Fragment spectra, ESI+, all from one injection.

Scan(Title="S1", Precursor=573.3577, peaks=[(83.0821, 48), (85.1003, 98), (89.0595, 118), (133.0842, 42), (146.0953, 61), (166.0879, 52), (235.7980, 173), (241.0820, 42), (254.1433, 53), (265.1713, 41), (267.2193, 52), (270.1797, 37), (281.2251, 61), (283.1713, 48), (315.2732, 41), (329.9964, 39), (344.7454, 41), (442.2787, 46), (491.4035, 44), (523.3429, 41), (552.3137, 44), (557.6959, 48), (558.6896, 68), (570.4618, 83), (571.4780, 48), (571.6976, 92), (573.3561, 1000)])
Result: Small ions: 89.0595 C4H9O2+, 85.1003 C6H13+. Retention 7.3 min.

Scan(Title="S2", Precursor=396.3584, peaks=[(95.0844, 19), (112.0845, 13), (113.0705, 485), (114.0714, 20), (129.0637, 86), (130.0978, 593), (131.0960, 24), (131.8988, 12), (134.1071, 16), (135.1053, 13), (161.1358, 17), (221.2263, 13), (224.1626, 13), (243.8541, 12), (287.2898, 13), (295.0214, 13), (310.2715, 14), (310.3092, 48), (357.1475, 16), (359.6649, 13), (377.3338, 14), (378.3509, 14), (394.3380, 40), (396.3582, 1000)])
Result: Ion formula probably C23H46N3O2+. This scan alone may not settle the call. (p = 0.79). Retention 7.2 min.
Annotated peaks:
  113.0705 C5H9N2O+
  130.0978 C5H12N3O+
  310.3092 C20H40NO+ (C3H6N2O lost)
  396.3582 C23H46N3O2+ precursor

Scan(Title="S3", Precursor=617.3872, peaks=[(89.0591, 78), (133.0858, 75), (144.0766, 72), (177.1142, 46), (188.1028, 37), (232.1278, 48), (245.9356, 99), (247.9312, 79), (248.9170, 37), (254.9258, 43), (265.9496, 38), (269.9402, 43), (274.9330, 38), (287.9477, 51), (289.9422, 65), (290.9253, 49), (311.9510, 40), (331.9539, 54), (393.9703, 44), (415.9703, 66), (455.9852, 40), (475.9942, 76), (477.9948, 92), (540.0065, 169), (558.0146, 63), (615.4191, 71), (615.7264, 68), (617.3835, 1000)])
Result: Ion formula probably C30H58NaO11+. The call may need more than this one scan. Retention 7.2 min.

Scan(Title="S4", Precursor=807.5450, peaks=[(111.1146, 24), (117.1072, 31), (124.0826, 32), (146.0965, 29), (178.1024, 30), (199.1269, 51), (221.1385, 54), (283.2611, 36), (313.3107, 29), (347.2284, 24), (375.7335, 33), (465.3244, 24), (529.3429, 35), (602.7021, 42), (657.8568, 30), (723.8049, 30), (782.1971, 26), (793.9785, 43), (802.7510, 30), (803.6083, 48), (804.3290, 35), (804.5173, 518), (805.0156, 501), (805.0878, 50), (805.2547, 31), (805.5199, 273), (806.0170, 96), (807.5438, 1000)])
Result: Ion formula probably C40H80NaO14+. Another ion of the same compound would help confirm this. Retention 7.3 min.

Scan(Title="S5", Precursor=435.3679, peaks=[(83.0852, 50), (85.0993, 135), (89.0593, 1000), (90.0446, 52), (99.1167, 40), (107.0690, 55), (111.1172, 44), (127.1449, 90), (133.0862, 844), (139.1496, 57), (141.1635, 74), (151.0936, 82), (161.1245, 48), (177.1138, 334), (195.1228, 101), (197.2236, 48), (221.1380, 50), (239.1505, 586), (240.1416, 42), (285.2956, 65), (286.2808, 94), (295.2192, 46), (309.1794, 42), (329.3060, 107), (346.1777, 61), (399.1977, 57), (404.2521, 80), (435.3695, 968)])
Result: C24H51O6+; most likely C24H50O6 as [M+H]+. No structure assigned. This scan alone may not settle the call. (p = 0.78). Retention 7.2 min.
Possible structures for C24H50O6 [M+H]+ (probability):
  CCCCCCCCCCCCCCOCCOCCOCCOCCOCCO, p=0.34
  CCCCCCCCOCCOCCOCCOCCOCCOCCCCCC, p=0.17
  CCCCCCCCCCOCCOCCOCCOCCOCCOCCCC, p=0.05
  CCCCCCCOCCOCCOCCOCCOCCOCCCCCCC, p=0.04
  other, p=0.40
Annotated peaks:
  83.0852 C6H11+
  99.1167 C7H15+
  111.1172 C8H15+
  141.1635 C10H21+
  195.1228 C8H19O5+
  435.3695 C24H51O6+ precursor

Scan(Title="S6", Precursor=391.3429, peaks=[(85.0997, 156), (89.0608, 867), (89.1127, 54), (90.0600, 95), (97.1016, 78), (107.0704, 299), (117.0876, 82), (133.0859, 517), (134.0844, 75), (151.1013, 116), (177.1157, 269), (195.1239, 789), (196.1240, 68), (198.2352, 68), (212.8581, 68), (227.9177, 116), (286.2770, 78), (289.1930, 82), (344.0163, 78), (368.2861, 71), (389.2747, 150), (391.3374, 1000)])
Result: Small ions: 133.0859 C6H13O3+, 107.0704 C4H11O3+, 97.1016 C7H13+. Retention 7.2 min.

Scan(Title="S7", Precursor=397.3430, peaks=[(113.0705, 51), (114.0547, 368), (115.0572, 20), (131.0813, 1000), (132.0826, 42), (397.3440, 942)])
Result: C23H45N2O3+; most likely C23H44N2O3 as [M+H]+. No structure assigned. (p = 0.79). Retention 7.3 min.
Possible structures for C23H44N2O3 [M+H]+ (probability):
  CCCCCCCCCCCCCCCCCC(=O)NCCN1CCOC1=O (in silico), p=0.16
  other, p=0.84
Annotated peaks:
  113.0705 C5H9N2O+
  114.0547 C5H8NO2+
  131.0813 C5H11N2O2+
  397.3440 C23H45N2O3+ precursor

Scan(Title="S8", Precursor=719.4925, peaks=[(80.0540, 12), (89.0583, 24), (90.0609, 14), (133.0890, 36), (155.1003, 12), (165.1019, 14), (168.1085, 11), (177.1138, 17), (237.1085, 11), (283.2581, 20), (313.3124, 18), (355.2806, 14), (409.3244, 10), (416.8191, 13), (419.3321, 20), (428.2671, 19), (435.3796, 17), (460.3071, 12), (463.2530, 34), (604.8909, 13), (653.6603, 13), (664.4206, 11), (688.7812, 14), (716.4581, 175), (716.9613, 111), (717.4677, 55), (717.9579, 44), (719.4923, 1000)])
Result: Ion formula probably C36H72NaO12+. This scan alone may not settle the call. Retention 7.3 min.
